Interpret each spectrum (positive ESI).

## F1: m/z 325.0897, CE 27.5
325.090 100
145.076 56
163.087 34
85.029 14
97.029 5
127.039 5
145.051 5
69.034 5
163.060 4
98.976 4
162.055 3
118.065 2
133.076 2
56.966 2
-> Low-mass fragments fit 145.076 C9H9N2+, 145.051 C7H5N4+, 127.039 C6H7O3+, 97.029 C5H5O2+, 85.029 C4H5O2+.

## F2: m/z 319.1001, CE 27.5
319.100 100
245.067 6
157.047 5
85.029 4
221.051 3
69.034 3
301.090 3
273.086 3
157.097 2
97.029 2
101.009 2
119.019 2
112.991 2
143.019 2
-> Best ion formula, uncertain: C11H20NaO9+.

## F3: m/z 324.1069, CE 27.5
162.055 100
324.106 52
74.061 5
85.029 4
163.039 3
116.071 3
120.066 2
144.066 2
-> Candidate ion formulas, none certain: C15H18NO7+ (93% of fragment height). Under C15H18NO7+: main product ions: 162.055 C9H8NO2+, 85.029 C4H5O2+, 74.061 C3H8NO+. Mass differences fit C6H10O5 to 162.055.

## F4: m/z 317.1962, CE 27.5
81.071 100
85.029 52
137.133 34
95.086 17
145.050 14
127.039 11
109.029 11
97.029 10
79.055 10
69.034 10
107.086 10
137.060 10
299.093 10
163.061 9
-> C16H29O6+; most likely C16H28O6 as [M+H]+. No structure assigned. (p = 0.89).
Peak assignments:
163.061: C6H11O5+
145.050: C6H9O4+
137.133: C10H17+
137.060: C8H9O2+
127.039: C6H7O3+
109.029: C6H5O2+
107.086: C8H11+
97.029: C5H5O2+
95.086: C7H11+
85.029: C4H5O2+
81.071: C6H9+
79.055: C6H7+
69.034: C4H5O+

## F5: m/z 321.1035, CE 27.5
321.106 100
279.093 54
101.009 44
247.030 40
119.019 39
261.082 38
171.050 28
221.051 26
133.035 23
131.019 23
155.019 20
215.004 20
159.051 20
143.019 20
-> Mass differences fit C2H2O to 279.093, C2H4O2 to 261.082, C6H10O5 to 159.051.

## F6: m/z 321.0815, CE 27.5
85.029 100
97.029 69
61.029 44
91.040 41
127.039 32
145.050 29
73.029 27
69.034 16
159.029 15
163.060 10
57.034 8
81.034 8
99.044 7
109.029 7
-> [M+H-H2O]+ of C12H18O11; a weak lead is ascorbyl glucoside, O=C1OC(C(O)CO)C(O)=C1OC1OC(CO)C(O)C(O)C1O or something close to it. (p = 0.52).
Peak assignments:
163.060: C6H11O5+
159.029: C6H7O5+
145.050: C6H9O4+
127.039: C6H7O3+
109.029: C6H5O2+
99.044: C5H7O2+
97.029: C5H5O2+
91.040: C3H7O3+
85.029: C4H5O2+
81.034: C5H5O+
73.029: C3H5O2+
69.034: C4H5O+
61.029: C2H5O2+
57.034: C3H5O+
Possible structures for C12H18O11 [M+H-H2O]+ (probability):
ascorbyl glucoside, O=C1OC(C(O)CO)C(O)=C1OC1OC(CO)C(O)C(O)C1O, p=0.17
O=C(O)C1=CC(O)C(O)C(OC2C(O)C(O)OC(CO)C2O)O1 (in silico), p=0.03
none of these, p=0.80

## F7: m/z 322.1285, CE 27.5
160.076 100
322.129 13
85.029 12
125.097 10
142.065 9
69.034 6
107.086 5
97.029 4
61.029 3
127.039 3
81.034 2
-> C16H20NO6+; most likely C16H19NO6 as [M+H]+. No structure assigned. (p = 0.84).
Peak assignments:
322.129: precursor
160.076: C10H10NO+
142.065: C10H8N+
125.097: C8H13O+
107.086: C8H11+
97.029: C5H5O2+
85.029: C4H5O2+
69.034: C4H5O+

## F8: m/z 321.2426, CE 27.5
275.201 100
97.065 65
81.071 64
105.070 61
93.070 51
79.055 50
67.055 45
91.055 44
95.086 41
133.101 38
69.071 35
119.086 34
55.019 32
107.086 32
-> Tentatively the lipid FA 18:4;O ethyl ester (C20H32O3, [M+H]+). (p = 0.67).
Peak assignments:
275.201: C18H27O2+
133.101: C10H13+
119.086: C9H11+
107.086: C8H11+
105.070: C8H9+
97.065: C6H9O+
95.086: C7H11+
93.070: C7H9+
91.055: C7H7+
81.071: C6H9+
79.055: C6H7+
69.071: C5H9+
67.055: C5H7+
55.019: C3H3O+

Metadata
Organism listed for the study: Camellia sinensis
Mass spectrometer: Q Exactive
Study: Reference metabolome of Camellia sinensis, several tissues, redundant spectra removed
